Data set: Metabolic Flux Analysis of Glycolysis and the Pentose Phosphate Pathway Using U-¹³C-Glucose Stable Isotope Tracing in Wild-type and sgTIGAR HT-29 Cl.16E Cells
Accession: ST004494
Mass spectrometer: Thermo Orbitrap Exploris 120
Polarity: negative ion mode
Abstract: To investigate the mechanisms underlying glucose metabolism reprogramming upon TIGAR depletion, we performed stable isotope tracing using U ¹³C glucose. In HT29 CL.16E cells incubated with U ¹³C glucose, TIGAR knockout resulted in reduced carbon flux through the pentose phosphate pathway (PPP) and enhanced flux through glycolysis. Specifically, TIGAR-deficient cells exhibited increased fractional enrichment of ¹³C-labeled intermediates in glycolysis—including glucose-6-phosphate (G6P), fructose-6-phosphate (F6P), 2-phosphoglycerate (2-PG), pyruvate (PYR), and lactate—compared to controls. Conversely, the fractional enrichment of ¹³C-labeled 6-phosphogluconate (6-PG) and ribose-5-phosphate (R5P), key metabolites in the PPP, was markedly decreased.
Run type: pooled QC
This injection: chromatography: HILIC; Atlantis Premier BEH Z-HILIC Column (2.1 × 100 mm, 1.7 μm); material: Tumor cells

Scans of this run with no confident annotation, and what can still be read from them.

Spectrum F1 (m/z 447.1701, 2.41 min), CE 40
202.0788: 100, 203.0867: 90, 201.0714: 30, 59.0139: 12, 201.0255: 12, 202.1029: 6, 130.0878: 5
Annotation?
Low-mass fragments fit 130.0878 C6H12NO2-, 59.0139 C2H3O2-. Formula: undetermined. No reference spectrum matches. The spectrum may be mixed.

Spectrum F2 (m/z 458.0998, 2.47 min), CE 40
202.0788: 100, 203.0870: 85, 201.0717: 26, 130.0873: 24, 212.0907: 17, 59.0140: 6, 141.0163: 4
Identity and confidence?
Low-mass fragments fit 130.0873 C6H12NO2-, 59.0140 C2H3O2-. Formula: undetermined. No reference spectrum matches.

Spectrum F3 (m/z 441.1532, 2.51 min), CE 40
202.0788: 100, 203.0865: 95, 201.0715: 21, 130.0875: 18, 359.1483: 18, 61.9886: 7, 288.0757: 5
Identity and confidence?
Low-mass fragments fit 130.0875 C6H12NO2-. Formula: undetermined. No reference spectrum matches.

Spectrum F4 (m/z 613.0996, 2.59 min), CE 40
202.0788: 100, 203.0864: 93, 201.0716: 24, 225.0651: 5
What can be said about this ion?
Formula candidates: C24H27N2O13P2-, score 0.11. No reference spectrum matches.

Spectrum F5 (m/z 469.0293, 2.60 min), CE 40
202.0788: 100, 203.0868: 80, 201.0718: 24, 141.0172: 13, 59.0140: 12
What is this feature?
Likely copper adduct ion: CuC15H20NO12-.

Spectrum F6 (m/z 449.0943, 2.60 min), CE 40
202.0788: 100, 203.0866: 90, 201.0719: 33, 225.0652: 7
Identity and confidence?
Formula candidates: C25H16F3N2OS-, score 0.48. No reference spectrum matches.

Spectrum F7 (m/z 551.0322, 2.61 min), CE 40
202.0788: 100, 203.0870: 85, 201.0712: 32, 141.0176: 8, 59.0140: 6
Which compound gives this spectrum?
Low-mass fragments fit 59.0140 C2H3O2-. Formula candidates: C22H15O17-, score 0.60. The first would be C22H16O17 as [M-H]-. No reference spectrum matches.

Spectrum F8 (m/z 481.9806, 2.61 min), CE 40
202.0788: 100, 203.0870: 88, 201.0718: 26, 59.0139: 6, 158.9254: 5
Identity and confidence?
Likely copper adduct ion: CuC15H17NO11S-.
